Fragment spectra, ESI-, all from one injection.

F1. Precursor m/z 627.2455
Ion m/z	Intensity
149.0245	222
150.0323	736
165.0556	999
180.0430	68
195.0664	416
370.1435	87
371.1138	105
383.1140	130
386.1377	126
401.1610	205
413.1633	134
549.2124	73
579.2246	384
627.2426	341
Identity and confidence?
Ranked ion formulas (unconfirmed): C33H39O12-, score 0.82. Top candidate: [M-H]- of C33H40O12. Under C33H39O12-: main product ions: 579.2246 C32H35O10-, 549.2124 C31H33O9-, 401.1610 C22H25O7-, 383.1140 C21H19O7-, 371.1138 C20H19O7-, 195.0664 C10H11O4-, 165.0556 C9H9O3-, 149.0245 C8H5O3-. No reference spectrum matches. CE 27.5.

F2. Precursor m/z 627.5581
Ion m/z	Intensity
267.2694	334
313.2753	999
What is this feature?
Tentative composition C38H75O6-. CE 27.5.
Peak assignments: 267.2694 = C18H35O- | 313.2753 = C19H37O3-

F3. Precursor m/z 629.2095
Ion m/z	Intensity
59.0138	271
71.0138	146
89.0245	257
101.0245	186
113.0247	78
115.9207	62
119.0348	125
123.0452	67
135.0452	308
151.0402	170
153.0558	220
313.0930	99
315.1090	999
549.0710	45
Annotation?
C28H37O16-; most likely C28H38O16 as [M-H]-. No structure assigned. CE 27.5.
Peak assignments: 59.0138 = C2H3O2- | 71.0138 = C3H3O2- | 89.0245 = C3H5O3- | 101.0245 = C4H5O3- | 113.0247 = C5H5O3- | 119.0348 = C4H7O4- | 123.0452 = C7H7O2- | 135.0452 = C8H7O2- | 151.0402 = C8H7O3- | 153.0558 = C8H9O3- | 313.0930 = C14H17O8- | 315.1090 = C14H19O8-

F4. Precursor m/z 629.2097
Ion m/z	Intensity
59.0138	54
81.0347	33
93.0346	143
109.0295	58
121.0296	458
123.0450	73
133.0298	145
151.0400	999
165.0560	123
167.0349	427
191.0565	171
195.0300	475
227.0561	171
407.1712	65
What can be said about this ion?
Tentative composition C28H37O16-. CE 27.5.
Peak assignments: 59.0138 = C2H3O2- | 93.0346 = C6H5O- | 109.0295 = C6H5O2- | 121.0296 = C7H5O2- | 123.0450 = C7H7O2- | 133.0298 = C8H5O2- | 151.0400 = C8H7O3- | 165.0560 = C9H9O3- | 167.0349 = C8H7O4- | 191.0565 = C7H11O6- | 195.0300 = C9H7O5- | 227.0561 = C10H11O6- | 407.1712 = C21H27O8-
Candidates for C27H36O14 [M+HCOO]-, with the chance of each: lucidumoside C, CC=C1C(OC2OC(CO)C(O)C(O)C2O)OC=C(C(=O)OC)C1CC(=O)OCC(OCC)c1ccc(O)c(O)c1 14% | other 86%

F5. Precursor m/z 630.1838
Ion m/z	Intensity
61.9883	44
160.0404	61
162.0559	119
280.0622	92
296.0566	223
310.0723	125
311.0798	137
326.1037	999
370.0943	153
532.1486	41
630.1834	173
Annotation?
Ranked ion formulas (unconfirmed): C30H32NO14-, score 0.68. Top candidate: [M-H]- of C30H33NO14. Under C30H32NO14-: assigned ions: 532.1486 C25H26NO12-, 370.0943 C19H16NO7-, 326.1037 C18H16NO5-, 310.0723 C17H12NO5-, 296.0566 C16H10NO5-, 280.0622 C16H10NO4-, 162.0559 C9H8NO2-, 160.0404 C9H6NO2-. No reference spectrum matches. CE 27.5.

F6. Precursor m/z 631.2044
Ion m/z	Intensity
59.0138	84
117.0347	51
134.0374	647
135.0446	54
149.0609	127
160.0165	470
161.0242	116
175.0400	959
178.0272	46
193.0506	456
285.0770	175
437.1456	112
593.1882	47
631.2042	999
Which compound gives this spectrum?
C31H35O14-; most likely C31H36O14 as [M-H]-. No structure assigned. CE 27.5.
Peak assignments: 59.0138 = C2H3O2- | 117.0347 = C8H5O- | 134.0374 = C8H6O2-• | 135.0446 = C8H7O2- | 149.0609 = C9H9O2- | 161.0242 = C9H5O3- | 175.0400 = C10H7O3- | 193.0506 = C10H9O4- | 285.0770 = C16H13O5- | 437.1456 = C21H25O10- | 593.1882 = C28H33O14- loss of C3H2 | 631.2042 = C31H35O14- (precursor)

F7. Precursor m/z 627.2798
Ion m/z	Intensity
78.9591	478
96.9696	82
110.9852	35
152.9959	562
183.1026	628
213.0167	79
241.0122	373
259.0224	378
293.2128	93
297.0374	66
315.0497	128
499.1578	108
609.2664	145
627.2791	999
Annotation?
Ranked ion formulas (unconfirmed): C27H48O14P-, score 0.57. Top candidate: [M-H]- of C27H49O14P. Under C27H48O14P-: fragment formulas: 609.2664 C27H46O13P-, 499.1578 C19H32O13P-, 315.0497 C9H16O10P-, 297.0374 C9H14O9P-, 293.2128 C18H29O3-, 259.0224 C6H12O9P-, 241.0122 C6H10O8P-, 213.0167 C5H10O7P-, 183.1026 C10H15O3-, 152.9959 C3H6O5P-, 110.9852 CH4O4P-, 96.9696 H2O4P-, 78.9591 O3P-. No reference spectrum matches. CE 27.5.

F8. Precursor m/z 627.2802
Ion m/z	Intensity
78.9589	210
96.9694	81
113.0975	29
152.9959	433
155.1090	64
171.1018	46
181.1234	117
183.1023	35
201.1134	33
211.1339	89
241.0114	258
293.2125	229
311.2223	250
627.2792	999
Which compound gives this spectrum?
Tentatively the lipid LPI 18:2;O2 (C27H49O14P, [M-H]-). CE 27.5.
Peak assignments: 78.9589 = O3P- | 96.9694 = H2O4P- | 113.0975 = C7H13O- | 152.9959 = C3H6O5P- | 171.1018 = C9H15O3- | 181.1234 = C11H17O2- | 183.1023 = C10H15O3- | 201.1134 = C10H17O4- | 211.1339 = C12H19O3- | 241.0114 = C6H10O8P- | 293.2125 = C18H29O3- | 311.2223 = C18H31O4- | 627.2792 = C27H48O14P- (precursor)

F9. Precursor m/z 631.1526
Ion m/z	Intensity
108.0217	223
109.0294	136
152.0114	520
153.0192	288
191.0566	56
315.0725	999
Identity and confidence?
The ion at 315.0725 would be the monomer if this is a proton-bound dimer. Ranked ion formulas (unconfirmed): C26H31O18-, score 0.86. Top candidate: [M-H]- of C26H32O18. Under C26H31O18-: fragment formulas: 315.0725 C13H15O9-, 191.0566 C7H11O6-, 153.0192 C7H5O4-, 109.0294 C6H5O2-. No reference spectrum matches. CE 27.5.

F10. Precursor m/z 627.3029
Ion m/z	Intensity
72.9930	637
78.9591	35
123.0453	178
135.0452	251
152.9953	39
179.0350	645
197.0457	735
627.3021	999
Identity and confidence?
By mass alone: 123.0453 C7H7O2-, 72.9930 C2HO3-. Formula: undetermined. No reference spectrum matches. CE 27.5.

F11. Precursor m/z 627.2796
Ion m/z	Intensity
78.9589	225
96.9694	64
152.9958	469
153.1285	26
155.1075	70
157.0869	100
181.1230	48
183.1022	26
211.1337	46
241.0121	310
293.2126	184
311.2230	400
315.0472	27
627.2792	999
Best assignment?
Tentatively the lipid LPI 18:2;O2 (C27H49O14P, [M-H]-). CE 27.5.
Peak assignments: 78.9589 = O3P- | 96.9694 = H2O4P- | 152.9958 = C3H6O5P- | 153.1285 = C10H17O- | 155.1075 = C9H15O2- | 157.0869 = C8H13O3- | 181.1230 = C11H17O2- | 183.1022 = C10H15O3- | 211.1337 = C12H19O3- | 241.0121 = C6H10O8P- | 293.2126 = C18H29O3- | 311.2230 = C18H31O4- | 627.2792 = C27H48O14P- (precursor)

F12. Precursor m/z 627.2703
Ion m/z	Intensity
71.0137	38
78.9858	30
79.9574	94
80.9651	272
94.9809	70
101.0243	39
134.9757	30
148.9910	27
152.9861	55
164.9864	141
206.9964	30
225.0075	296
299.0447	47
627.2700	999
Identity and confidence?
C27H47O14S-; most likely C27H48O14S as [M-H]-. No structure assigned. CE 27.5.
Peak assignments: 71.0137 = C3H3O2- | 78.9858 = CH3O2S- | 80.9651 = HO3S- | 94.9809 = CH3O3S- | 101.0243 = C4H5O3- | 134.9757 = C3H3O4S- | 148.9910 = C4H5O4S- | 152.9861 = C3H5O5S- | 164.9864 = C4H5O5S- | 206.9964 = C6H7O6S- | 225.0075 = C6H9O7S- | 299.0447 = C9H15O9S- | 627.2700 = C27H47O14S- (precursor)

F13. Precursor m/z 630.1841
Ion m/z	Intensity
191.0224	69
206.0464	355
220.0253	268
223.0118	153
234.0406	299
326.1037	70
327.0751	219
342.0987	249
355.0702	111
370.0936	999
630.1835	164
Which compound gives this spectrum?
Ranked ion formulas (unconfirmed): C30H32NO14-, score 0.32. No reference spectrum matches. CE 27.5.

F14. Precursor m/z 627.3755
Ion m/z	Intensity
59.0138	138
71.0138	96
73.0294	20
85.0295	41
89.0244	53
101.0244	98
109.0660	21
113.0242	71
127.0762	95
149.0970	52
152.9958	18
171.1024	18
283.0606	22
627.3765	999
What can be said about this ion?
C33H55O11-; most likely C33H56O11 as [M-H]-. No structure assigned. Class: Steroids and steroid derivatives. CE 27.5.
Peak assignments: 59.0138 = C2H3O2- | 71.0138 = C3H3O2- | 73.0294 = C3H5O2- | 85.0295 = C4H5O2- | 89.0244 = C3H5O3- | 101.0244 = C4H5O3- | 109.0660 = C7H9O- | 113.0242 = C5H5O3- | 127.0762 = C7H11O2- | 149.0970 = C10H13O- | 171.1024 = C9H15O3- | 283.0606 = C16H11O5- | 627.3765 = C33H55O11- (precursor)

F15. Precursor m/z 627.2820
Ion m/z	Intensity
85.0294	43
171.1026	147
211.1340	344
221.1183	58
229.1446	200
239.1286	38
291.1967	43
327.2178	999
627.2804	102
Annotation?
Ranked ion formulas (unconfirmed): C34H43O11-, score 0.77; C35H39N4O7-, score 0.09. Top candidate: [M-H]- of C34H44O11. Under C34H43O11-: fragment formulas: 327.2178 C18H31O5-, 291.1967 C18H27O3-, 229.1446 C12H21O4-, 221.1183 C13H17O3-, 211.1340 C12H19O3-, 171.1026 C9H15O3-, 85.0294 C4H5O2-. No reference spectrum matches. CE 27.5.

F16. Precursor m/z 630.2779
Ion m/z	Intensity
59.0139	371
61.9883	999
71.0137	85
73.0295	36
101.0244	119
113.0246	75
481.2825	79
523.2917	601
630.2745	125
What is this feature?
Ranked ion formulas (unconfirmed): C29H44NO14-, score 0.63. Under C29H44NO14-: fragments: 523.2917 C28H43O9-, 481.2825 C26H41O8-, 113.0246 C5H5O3-, 101.0244 C4H5O3-, 71.0137 C3H3O2-, 59.0139 C2H3O2-. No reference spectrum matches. CE 27.5.

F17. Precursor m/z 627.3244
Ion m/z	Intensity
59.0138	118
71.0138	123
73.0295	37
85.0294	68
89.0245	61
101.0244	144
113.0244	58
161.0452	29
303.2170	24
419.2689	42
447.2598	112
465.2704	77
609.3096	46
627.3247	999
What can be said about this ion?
Precursor loses C6H10O5 to 465.2704, C6H12O6 to 447.2598. Ranked ion formulas (unconfirmed): C28H51O15-, score 0.85. Under C28H51O15-: assigned ions: 465.2704 C22H41O10-, 447.2598 C22H39O9-, 303.2170 C16H31O5-, 161.0452 C6H9O5-, 113.0244 C5H5O3-, 101.0244 C4H5O3-, 89.0245 C3H5O3-, 85.0294 C4H5O2-, 73.0295 C3H5O2-, 71.0138 C3H3O2-, 59.0138 C2H3O2-. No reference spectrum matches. CE 27.5.

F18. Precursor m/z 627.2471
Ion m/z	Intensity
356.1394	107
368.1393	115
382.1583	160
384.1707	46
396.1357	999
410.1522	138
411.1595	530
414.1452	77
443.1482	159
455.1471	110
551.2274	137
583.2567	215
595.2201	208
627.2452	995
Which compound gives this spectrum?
Precursor loses CH4O to 595.2201, CO2 to 583.2567. Formula: undetermined. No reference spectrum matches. CE 27.5.

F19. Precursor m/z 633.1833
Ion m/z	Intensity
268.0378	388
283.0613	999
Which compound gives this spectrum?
C30H33O15-; most likely C30H34O15 as [M-H]-. No structure assigned. CE 27.5.
Peak assignments: 268.0378 = C15H8O5-• | 283.0613 = C16H11O5-
Candidates for C30H34O15 [M-H]-, with the chance of each: Linarin 4'''-acetate, COc1ccc(-c2cc(=O)c3c(O)cc(OC4OC(COC5OC(C)C(OC(C)=O)C(O)C5O)C(O)C(O)C4O)cc3o2)cc1 20% | other 80%

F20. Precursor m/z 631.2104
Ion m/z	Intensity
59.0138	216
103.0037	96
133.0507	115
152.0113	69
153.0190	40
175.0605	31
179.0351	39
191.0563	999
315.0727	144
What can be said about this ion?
Ranked ion formulas (unconfirmed): C24H39O19-, score 0.71. Under C24H39O19-: assigned ions: 315.0727 C13H15O9-, 191.0563 C7H11O6-, 153.0190 C7H5O4-, 133.0507 C5H9O4-, 103.0037 C3H3O4-, 59.0138 C2H3O2-. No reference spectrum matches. CE 27.5.

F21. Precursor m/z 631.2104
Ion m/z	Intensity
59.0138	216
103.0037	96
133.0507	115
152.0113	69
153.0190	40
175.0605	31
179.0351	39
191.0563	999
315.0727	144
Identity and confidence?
Ranked ion formulas (unconfirmed): C24H39O19-, score 0.71. Under C24H39O19-: peaks explained: 315.0727 C13H15O9-, 191.0563 C7H11O6-, 153.0190 C7H5O4-, 133.0507 C5H9O4-, 103.0037 C3H3O4-, 59.0138 C2H3O2-. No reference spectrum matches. CE 27.5.

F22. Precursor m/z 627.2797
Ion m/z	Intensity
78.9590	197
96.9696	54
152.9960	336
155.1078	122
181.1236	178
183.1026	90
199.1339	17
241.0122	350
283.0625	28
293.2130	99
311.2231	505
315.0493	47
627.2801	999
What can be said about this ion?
Tentatively the lipid LPI 18:2;O2 (C27H49O14P, [M-H]-). CE 27.5.
Peak assignments: 78.9590 = O3P- | 96.9696 = H2O4P- | 152.9960 = C3H6O5P- | 155.1078 = C9H15O2- | 181.1236 = C11H17O2- | 183.1026 = C10H15O3- | 241.0122 = C6H10O8P- | 283.0625 = C16H11O5- | 293.2130 = C18H29O3- | 311.2231 = C18H31O4- | 315.0493 = C9H16O10P- | 627.2801 = C27H48O14P- (precursor)

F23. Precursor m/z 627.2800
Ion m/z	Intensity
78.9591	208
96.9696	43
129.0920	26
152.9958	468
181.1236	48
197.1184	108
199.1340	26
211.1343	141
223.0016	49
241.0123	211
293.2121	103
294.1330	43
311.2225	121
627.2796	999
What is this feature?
Tentatively the lipid LPI 18:2;O2 (C27H49O14P, [M-H]-). CE 27.5.
Peak assignments: 78.9591 = O3P- | 96.9696 = H2O4P- | 129.0920 = C7H13O2- | 152.9958 = C3H6O5P- | 181.1236 = C11H17O2- | 197.1184 = C11H17O3- | 199.1340 = C11H19O3- | 211.1343 = C12H19O3- | 223.0016 = C6H8O7P- | 241.0123 = C6H10O8P- | 293.2121 = C18H29O3- | 311.2225 = C18H31O4- | 627.2796 = C27H48O14P- (precursor)

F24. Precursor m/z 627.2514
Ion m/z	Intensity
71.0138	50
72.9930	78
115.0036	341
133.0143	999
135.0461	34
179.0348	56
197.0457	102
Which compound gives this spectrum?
By mass alone: 115.0036 C4H3O4-, 72.9930 C2HO3-. Ranked ion formulas (unconfirmed): C27H39N4O13-, score 0.11. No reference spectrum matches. CE 27.5.

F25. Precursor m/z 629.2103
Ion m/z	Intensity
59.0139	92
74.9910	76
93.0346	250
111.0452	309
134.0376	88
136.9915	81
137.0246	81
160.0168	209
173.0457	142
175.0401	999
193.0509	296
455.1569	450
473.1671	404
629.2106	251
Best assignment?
Ranked ion formulas (unconfirmed): C28H37O16-, score 0.59. Top candidate: [M-H]- of C28H38O16. Under C28H37O16-: assigned ions: 473.1671 C21H29O12-, 455.1569 C21H27O11-, 193.0509 C10H9O4-, 175.0401 C10H7O3-, 173.0457 C7H9O5-, 137.0246 C7H5O3-, 111.0452 C6H7O2-, 93.0346 C6H5O-, 59.0139 C2H3O2-. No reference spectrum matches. CE 27.5.

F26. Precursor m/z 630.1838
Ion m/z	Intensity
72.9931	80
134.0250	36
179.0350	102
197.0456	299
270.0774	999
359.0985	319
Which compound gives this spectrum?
Ranked ion formulas (unconfirmed): C30H32NO14-, score 0.62. Top candidate: [M-H]- of C30H33NO14. Under C30H32NO14-: peaks explained: 359.0985 C15H19O10-, 270.0774 C15H12NO4-, 197.0456 C9H9O5-, 179.0350 C9H7O4-, 72.9931 C2HO3-. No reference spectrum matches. CE 27.5.

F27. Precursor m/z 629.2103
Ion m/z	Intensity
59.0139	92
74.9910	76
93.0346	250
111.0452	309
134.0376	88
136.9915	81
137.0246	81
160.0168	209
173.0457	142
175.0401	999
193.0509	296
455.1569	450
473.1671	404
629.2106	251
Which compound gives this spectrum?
Ranked ion formulas (unconfirmed): C28H37O16-, score 0.59. Top candidate: [M-H]- of C28H38O16. Under C28H37O16-: main product ions: 473.1671 C21H29O12-, 455.1569 C21H27O11-, 193.0509 C10H9O4-, 175.0401 C10H7O3-, 173.0457 C7H9O5-, 137.0246 C7H5O3-, 111.0452 C6H7O2-, 93.0346 C6H5O-, 59.0139 C2H3O2-. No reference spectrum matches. CE 27.5.

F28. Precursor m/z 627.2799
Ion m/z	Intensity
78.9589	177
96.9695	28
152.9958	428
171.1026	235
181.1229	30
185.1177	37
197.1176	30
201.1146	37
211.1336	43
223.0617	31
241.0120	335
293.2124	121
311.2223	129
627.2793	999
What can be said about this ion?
Tentatively the lipid LPI 18:2;O2 (C27H49O14P, [M-H]-). CE 27.5.
Peak assignments: 78.9589 = O3P- | 96.9695 = H2O4P- | 152.9958 = C3H6O5P- | 171.1026 = C9H15O3- | 181.1229 = C11H17O2- | 185.1177 = C10H17O3- | 197.1176 = C11H17O3- | 211.1336 = C12H19O3- | 223.0617 = C11H11O5- | 241.0120 = C6H10O8P- | 293.2124 = C18H29O3- | 311.2223 = C18H31O4- | 627.2793 = C27H48O14P- (precursor)

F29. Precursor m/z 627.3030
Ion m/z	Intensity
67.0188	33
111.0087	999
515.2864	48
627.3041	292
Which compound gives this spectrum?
Tentative composition C31H47O13-. CE 27.5.
Peak assignments: 111.0087 = C5H3O3- | 515.2864 = C26H43O10- | 627.3041 = C31H47O13- (precursor)

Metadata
Organism listed for the study: Coptis chinensis
Acquired on: Q Exactive
Dataset: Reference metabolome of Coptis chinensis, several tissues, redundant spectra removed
